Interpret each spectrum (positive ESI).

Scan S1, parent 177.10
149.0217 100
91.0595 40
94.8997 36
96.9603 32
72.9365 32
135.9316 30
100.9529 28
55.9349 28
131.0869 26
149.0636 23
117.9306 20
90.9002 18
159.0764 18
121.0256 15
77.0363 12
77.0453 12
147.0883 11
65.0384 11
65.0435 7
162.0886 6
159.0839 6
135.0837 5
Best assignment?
Likely inorganic or metal-containing ion. This scan alone may not settle the call. Confidence 0.78. It comes off at 701 s.

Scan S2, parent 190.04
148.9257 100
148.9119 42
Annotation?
Likely inorganic or metal-containing ion. This scan alone may not settle the call. Confidence 0.78. It comes off at 692 s.

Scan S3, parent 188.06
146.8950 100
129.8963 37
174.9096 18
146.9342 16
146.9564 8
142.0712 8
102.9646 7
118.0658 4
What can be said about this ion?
Likely inorganic or metal-containing ion. Confidence 0.80. It comes off at 692 s.

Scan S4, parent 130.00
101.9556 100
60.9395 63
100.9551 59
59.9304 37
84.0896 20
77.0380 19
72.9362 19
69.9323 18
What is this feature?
Likely inorganic or metal-containing ion. Confidence 0.80. It comes off at 696 s.

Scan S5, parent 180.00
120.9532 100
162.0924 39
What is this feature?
Likely inorganic or metal-containing ion. This scan alone may not settle the call. Confidence 0.78. It comes off at 696 s.

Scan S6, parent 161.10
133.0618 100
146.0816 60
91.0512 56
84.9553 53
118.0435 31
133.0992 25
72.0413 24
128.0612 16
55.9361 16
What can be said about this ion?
Likely inorganic or metal-containing ion. This scan alone may not settle the call. Confidence 0.78. It comes off at 693 s.

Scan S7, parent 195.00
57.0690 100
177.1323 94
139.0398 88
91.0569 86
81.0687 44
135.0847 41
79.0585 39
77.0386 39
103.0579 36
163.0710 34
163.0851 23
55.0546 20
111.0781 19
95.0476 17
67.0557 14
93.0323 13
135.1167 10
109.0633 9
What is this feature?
Formula: undetermined. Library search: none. It comes off at 696 s.

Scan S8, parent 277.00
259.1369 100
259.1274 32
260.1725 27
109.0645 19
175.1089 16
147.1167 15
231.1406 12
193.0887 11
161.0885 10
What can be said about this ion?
Likely inorganic or metal-containing ion. This scan alone may not settle the call. Confidence 0.78. It comes off at 698 s.

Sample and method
Source: Mus musculus
Mass spectrometer: ABI Sciex 5600 TripleTOF
Study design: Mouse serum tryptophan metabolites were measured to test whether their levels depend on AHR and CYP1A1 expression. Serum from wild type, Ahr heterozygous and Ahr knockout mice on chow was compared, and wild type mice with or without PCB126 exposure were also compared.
Genotype: wild type
Treatment: none (chow diet)
Material: serum
This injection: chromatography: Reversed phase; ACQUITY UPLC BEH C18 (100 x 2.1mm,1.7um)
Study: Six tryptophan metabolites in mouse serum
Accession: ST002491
